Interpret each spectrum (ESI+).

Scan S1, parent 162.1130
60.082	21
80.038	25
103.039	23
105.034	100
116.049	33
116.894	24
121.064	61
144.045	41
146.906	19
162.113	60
Tentative composition C7H16NO3+. A better scan would help confirm this. RT 721 s.

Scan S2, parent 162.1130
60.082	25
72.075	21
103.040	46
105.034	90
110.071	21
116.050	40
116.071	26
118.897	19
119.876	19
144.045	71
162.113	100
Tentative composition C7H16NO3+. RT 722 s.

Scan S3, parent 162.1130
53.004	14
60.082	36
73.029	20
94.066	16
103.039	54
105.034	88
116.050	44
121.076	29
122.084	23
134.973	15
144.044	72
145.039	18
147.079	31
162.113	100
Tentative composition C7H16NO3+. RT 723 s.

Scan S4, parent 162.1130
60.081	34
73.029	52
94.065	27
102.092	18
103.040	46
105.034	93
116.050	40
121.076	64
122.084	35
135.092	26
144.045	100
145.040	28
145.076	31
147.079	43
Tentative composition C7H16NO3+. RT 724 s.

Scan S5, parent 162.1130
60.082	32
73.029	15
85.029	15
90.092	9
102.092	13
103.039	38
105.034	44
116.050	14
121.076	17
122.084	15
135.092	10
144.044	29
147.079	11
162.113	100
Tentative composition C7H16NO3+. RT 725 s.

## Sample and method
Source given for the study: chemicals
Acquired on: Q Exactive Plus
Setting: no rinse
Extract: 50% ethanol
Material: skin swab extract
Method: positive mode, Q Exactive Plus
Treatment: carnitine spot, 10 uM
Dataset: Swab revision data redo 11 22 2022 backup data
